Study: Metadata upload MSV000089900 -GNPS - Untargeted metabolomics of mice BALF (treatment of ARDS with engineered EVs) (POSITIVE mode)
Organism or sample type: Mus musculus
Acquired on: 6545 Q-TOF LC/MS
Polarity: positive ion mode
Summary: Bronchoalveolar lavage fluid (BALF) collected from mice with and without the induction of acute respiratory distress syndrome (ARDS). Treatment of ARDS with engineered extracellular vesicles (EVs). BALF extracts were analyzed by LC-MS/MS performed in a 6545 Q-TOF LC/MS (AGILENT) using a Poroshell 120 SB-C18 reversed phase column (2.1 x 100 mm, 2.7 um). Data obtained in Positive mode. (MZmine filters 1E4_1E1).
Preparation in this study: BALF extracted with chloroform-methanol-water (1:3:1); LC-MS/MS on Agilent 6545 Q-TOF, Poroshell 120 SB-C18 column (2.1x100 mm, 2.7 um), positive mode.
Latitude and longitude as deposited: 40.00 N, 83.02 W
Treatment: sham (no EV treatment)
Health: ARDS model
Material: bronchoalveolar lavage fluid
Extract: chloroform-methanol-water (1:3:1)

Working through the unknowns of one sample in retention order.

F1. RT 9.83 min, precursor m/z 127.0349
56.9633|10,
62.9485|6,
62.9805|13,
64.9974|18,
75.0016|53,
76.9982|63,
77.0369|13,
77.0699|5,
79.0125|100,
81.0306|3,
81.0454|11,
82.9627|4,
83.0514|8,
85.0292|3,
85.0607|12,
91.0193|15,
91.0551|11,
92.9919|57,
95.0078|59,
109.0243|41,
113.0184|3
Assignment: Probably not a sample metabolite as such: magnesium adduct ion, MgC3H7N2O2+. A better scan would help confirm this.

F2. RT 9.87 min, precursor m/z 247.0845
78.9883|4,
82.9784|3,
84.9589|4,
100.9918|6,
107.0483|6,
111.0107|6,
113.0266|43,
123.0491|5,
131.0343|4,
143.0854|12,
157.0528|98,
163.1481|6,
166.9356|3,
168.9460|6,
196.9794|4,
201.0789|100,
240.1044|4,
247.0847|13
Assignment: Probably not a sample metabolite as such: calcium adduct ion, CaC9H19O5+.

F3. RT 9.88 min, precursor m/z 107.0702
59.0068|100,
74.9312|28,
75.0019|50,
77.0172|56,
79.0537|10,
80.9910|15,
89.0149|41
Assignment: Composition C4H11O3+; not identified further. Much of the strong signal is not assigned to this ion.

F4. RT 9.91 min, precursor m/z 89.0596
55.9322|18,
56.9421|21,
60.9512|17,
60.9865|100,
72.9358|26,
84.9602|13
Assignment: Ion C4H9O2+, likely [M+H]+ of C4H8O2; structure open. Much of the strong signal is not assigned to this ion.

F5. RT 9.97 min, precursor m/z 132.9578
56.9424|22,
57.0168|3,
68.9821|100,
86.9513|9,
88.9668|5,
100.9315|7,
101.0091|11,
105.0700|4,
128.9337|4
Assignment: Likely inorganic or metal-containing ion.

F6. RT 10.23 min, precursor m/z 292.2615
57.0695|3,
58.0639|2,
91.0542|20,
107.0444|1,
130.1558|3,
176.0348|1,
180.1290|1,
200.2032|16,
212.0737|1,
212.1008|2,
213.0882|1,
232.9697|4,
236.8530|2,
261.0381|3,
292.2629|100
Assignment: Composition C19H34NO+; not identified further. A better scan would help confirm this.

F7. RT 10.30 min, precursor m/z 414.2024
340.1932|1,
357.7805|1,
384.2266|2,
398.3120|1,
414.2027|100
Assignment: Tentative composition C22H28N3O5+.

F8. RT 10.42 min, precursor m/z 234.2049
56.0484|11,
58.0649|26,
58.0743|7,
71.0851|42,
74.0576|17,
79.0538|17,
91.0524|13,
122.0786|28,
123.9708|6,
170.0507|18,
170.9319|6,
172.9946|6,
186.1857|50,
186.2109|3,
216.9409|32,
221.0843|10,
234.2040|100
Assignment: Ion C12H28NO3+, likely [M+H]+ of C12H27NO3; structure open. Class: Organonitrogen compounds. A better scan would help confirm this.
Possible structures for C12H27NO3 [M+H]+ (probability): N,N-bis(2-hydroxyethyl)octan-1-amine oxide, CCCCCCCC[N+]([O-])(CCO)CCO 0.47; CCCCC(CC)C[N+]([O-])(CCO)CCO (in silico) 0.03; something else 0.50

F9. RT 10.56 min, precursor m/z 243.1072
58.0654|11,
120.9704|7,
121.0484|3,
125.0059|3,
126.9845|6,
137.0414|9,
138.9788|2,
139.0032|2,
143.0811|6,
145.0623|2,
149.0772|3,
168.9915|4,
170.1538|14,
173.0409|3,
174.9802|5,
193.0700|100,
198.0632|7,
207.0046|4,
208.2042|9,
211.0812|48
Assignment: Tentative composition C9H15N4O4+. A better scan would help confirm this.

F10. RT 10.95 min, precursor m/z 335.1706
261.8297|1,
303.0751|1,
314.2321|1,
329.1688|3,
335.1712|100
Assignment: Tentative composition C16H23N4O4+.

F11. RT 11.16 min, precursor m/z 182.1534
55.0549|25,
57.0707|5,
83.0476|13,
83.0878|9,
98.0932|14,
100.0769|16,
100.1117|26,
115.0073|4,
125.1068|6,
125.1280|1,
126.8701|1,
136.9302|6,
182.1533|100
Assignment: Fragment formulas: 100.1117 C6H14N+, 57.0707 C4H9+, 55.0549 C4H7+. Ion C11H20NO+, likely [M+H]+ of C11H19NO; structure open.

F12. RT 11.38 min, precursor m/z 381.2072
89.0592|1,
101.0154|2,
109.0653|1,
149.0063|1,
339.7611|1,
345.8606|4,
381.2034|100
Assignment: Unassigned.

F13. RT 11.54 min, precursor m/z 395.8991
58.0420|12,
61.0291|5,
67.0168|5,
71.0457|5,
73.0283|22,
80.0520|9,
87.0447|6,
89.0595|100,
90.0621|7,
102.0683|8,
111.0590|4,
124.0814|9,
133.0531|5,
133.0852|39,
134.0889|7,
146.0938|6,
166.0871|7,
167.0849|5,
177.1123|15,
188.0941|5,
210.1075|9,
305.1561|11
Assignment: Not annotated.

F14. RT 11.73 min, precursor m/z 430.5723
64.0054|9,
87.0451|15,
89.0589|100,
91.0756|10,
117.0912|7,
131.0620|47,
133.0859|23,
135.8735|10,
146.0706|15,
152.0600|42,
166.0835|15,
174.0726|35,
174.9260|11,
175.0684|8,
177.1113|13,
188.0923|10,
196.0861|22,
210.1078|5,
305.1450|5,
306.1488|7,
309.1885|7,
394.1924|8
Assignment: No annotation.

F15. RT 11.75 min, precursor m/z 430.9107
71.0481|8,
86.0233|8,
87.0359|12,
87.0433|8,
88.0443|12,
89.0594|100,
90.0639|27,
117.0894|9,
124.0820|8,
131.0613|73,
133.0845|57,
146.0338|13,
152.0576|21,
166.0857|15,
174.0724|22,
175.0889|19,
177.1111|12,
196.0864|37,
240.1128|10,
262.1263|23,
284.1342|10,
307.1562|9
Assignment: Unknown.

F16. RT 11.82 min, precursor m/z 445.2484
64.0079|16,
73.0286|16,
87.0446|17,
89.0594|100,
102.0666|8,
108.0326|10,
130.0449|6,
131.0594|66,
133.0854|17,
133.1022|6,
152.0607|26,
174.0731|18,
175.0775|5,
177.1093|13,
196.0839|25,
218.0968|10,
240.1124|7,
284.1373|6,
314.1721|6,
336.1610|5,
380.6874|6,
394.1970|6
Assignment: Unknown.

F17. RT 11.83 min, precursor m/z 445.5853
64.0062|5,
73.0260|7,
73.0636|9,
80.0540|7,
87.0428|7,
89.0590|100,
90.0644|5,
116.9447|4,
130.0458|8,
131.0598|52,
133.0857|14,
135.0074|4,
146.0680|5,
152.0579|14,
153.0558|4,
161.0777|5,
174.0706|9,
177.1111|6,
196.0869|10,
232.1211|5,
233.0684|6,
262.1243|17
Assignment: Unassigned.

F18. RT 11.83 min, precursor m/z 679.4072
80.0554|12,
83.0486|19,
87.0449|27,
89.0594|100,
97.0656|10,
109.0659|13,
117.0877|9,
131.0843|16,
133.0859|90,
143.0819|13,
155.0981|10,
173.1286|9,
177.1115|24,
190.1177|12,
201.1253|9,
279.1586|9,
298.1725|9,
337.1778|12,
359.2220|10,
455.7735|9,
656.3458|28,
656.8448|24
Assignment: Main product ions: 337.1778 C22H25O3+, 177.1115 C8H17O4+, 133.0859 C6H13O3+, 131.0843 C10H11+, 89.0594 C4H9O2+, 83.0486 C5H7O+. Likely HO-PEG15-OH, OCCOCCOCCOCCOCCOCCOCCOCCOCCOCCOCCOCCOCCOCCOCCO (C30H62O16, [M+H]+).
Possible structures for C30H62O16 [M+H]+ (probability): HO-PEG15-OH, OCCOCCOCCOCCOCCOCCOCCOCCOCCOCCOCCOCCOCCOCCOCCO 0.85; something else 0.15

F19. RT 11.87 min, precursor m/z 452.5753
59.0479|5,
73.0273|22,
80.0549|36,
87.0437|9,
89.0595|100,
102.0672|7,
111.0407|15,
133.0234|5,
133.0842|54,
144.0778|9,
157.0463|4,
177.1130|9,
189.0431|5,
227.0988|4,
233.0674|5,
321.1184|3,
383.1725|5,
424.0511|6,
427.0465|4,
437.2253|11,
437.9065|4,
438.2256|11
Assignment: Unknown.

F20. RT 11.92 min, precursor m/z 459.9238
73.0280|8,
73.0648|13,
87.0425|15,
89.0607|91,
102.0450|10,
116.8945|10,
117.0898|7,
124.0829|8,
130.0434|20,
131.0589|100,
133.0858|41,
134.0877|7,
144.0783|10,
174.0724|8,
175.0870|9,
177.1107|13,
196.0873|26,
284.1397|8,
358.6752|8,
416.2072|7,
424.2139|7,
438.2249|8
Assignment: No confident match or formula.

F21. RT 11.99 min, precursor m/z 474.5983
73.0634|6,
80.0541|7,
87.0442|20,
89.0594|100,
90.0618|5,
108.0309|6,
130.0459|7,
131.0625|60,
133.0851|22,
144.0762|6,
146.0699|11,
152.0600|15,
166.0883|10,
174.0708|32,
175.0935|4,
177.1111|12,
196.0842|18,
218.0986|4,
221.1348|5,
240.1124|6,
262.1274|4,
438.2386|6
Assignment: Not annotated.

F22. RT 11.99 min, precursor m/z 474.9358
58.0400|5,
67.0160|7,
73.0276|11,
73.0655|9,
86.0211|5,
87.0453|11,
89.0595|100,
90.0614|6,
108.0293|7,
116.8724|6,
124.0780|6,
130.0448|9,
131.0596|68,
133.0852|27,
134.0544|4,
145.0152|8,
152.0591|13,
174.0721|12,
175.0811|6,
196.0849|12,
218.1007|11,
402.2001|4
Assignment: Unknown.
